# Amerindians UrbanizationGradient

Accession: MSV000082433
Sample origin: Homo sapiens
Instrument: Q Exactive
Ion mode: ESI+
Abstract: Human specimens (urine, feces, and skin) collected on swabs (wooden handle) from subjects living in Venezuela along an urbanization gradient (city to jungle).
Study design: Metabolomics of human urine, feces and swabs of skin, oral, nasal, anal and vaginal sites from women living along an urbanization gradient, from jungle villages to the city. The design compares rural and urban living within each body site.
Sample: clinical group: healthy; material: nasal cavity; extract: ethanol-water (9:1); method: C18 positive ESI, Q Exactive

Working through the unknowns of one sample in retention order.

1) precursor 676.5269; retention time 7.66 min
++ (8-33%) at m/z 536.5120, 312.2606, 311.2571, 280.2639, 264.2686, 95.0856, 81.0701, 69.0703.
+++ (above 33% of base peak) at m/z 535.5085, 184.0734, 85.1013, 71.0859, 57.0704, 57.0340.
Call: Best ion formula, uncertain: C37H75NO7P+. (p = 0.80).
Assigned peaks: 57.0340 C3H5O+ | 57.0704 C4H9+ | 69.0703 C5H9+ | 71.0859 C5H11+ | 81.0701 C6H9+ | 85.1013 C6H13+ | 95.0856 C7H11+ | 184.0734 C5H15NO4P+ | 264.2686 C18H34N+ | 280.2639 C18H34NO+ | 311.2571 C19H35O3+ | 535.5085 C35H67O3+ (C2H8NO4P lost)

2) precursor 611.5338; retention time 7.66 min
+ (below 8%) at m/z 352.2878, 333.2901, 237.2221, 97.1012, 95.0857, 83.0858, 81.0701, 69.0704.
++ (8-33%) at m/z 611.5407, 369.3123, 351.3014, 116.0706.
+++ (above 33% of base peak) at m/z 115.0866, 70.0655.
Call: [M+H]+ of C36H70N2O5; a weak lead is 5-amino-2-(9-tridecanoyloxyoctadecanoylamino)pentanoic acid, CCCCCCCCCCCCC(=O)OC(CCCCCCCCC)CCCCCCCC(=O)NC(CCCN)C(=O)O or something close to it. (p = 0.52).
Assigned peaks: 70.0655 C4H8N+ | 81.0701 C6H9+ | 115.0866 C5H11N2O+ | 116.0706 C5H10NO2+ | 333.2901 C21H37N2O+ | 351.3014 C21H39N2O2+ | 369.3123 C21H41N2O3+ | 611.5407 C36H71N2O5+ precursor

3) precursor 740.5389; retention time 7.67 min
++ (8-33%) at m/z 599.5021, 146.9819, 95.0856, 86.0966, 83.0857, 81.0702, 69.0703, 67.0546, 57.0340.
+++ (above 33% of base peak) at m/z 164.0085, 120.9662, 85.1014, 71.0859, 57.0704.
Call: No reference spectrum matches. Formula: undetermined. By mass alone: 95.0856 C7H11+, 86.0966 C5H12N+, 85.1014 C6H13+, 83.0857 C6H11+, 81.0702 C6H9+, 71.0859 C5H11+, 69.0703 C5H9+, 67.0546 C5H7+, 57.0704 C4H9+, 57.0340 C3H5O+.

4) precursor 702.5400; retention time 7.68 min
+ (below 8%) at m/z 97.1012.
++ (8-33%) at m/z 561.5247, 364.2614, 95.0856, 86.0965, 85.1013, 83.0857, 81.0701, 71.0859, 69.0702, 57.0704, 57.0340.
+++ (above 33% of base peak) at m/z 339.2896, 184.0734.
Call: The ion is C39H77NO7P+. This scan alone may not settle the call. (p = 0.95).
Assigned peaks: 57.0340 C3H5O+ | 57.0704 C4H9+ | 69.0702 C5H9+ | 71.0859 C5H11+ | 81.0701 C6H9+ | 83.0857 C6H11+ | 85.1013 C6H13+ | 86.0965 C5H12N+ | 95.0856 C7H11+ | 97.1012 C7H13+ | 184.0734 C5H15NO4P+ | 339.2896 C21H39O3+ | 364.2614 C18H39NO4P+ | 561.5247 C37H69O3+ (C2H8NO4P lost)

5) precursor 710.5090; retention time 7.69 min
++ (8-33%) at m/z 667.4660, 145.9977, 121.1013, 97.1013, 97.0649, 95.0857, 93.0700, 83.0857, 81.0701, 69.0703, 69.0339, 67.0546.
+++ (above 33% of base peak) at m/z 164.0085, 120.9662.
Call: Best ion formula, uncertain: C38H74NNaO7P+. (p = 0.87).
Assigned peaks: 67.0546 C5H7+ | 69.0339 C4H5O+ | 69.0703 C5H9+ | 81.0701 C6H9+ | 83.0857 C6H11+ | 93.0700 C7H9+ | 95.0857 C7H11+ | 97.0649 C6H9O+ | 97.1013 C7H13+ | 145.9977 C2H6NNaO3P+ | 164.0085 C2H8NNaO4P+ | 667.4660 C36H69NaO7P+ (C2H5N lost)

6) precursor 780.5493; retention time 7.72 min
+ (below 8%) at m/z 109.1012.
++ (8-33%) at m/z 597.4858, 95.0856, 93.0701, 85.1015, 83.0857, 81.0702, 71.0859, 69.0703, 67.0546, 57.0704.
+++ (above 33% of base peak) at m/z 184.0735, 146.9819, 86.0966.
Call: Best ion formula, uncertain: C44H79NO8P+. (p = 0.69).
Assigned peaks: 57.0704 C4H9+ | 67.0546 C5H7+ | 69.0703 C5H9+ | 71.0859 C5H11+ | 81.0702 C6H9+ | 83.0857 C6H11+ | 85.1015 C6H13+ | 86.0966 C5H12N+ | 93.0701 C7H9+ | 95.0856 C7H11+ | 109.1012 C8H13+ | 184.0735 C5H15NO4P+

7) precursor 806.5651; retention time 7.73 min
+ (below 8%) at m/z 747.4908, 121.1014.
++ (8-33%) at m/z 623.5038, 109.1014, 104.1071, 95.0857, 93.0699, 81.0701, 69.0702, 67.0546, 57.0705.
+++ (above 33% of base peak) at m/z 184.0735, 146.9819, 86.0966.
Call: Best ion formula, uncertain: C44H82NNaO8P+. (p = 0.88).
Assigned peaks: 57.0705 C4H9+ | 67.0546 C5H7+ | 69.0702 C5H9+ | 81.0701 C6H9+ | 86.0966 C5H12N+ | 93.0699 C7H9+ | 95.0857 C7H11+ | 104.1071 C5H14NO+ | 109.1014 C8H13+ | 146.9819 C2H5NaO4P+ | 747.4908 C41H73NaO8P+ (C3H9N lost)

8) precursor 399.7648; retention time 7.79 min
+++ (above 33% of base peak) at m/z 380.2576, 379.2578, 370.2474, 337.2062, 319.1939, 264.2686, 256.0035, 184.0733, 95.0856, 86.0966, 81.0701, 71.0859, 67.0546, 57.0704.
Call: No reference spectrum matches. Formula: undetermined. By mass alone: 95.0856 C7H11+, 86.0966 C5H12N+, 81.0701 C6H9+, 71.0859 C5H11+, 67.0546 C5H7+, 57.0704 C4H9+.

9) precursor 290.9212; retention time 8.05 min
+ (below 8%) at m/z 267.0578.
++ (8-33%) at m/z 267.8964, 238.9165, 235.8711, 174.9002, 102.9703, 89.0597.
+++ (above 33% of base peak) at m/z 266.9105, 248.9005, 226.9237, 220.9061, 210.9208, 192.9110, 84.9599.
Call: Reads as inorganic or metal-containing ion. (p = 0.80)

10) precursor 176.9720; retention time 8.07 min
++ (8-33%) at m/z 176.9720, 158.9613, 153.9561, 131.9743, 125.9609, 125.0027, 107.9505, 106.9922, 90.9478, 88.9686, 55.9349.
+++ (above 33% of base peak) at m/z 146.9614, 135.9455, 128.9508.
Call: Reads as inorganic or metal-containing ion. (p = 0.80)

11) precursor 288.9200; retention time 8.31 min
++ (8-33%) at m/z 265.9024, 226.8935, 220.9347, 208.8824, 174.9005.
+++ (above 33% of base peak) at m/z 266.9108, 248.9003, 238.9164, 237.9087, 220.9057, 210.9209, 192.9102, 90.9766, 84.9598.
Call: Reads as inorganic or metal-containing ion. (p = 0.80)

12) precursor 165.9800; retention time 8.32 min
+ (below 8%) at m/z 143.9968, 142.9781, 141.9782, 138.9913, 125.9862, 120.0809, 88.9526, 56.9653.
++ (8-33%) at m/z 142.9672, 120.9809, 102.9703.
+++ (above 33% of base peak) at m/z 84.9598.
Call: Reads as inorganic or metal-containing ion. (p = 0.80)

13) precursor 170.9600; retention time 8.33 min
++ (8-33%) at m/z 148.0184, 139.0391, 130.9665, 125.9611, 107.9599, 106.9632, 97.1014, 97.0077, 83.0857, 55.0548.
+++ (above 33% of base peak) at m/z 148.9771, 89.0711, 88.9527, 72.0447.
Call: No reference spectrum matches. Formula: undetermined.

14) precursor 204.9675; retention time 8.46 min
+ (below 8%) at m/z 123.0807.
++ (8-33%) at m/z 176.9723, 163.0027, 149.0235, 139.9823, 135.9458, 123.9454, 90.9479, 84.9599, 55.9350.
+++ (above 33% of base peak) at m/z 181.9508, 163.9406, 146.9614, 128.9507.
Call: Reads as inorganic or metal-containing ion. (p = 0.80)

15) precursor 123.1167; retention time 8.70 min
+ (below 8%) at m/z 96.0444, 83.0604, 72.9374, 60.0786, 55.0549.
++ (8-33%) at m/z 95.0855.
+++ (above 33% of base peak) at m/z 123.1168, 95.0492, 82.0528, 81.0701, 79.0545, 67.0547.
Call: The ion is C9H15+. (p = 0.98).
Assigned peaks: 55.0549 C4H7+ (C5H8 lost) | 67.0547 C5H7+ (C4H8 lost) | 79.0545 C6H7+ (C3H8 lost) | 81.0701 C6H9+ (C3H6 lost) | 95.0855 C7H11+ (C2H4 lost) | 123.1168 C9H15+ precursor
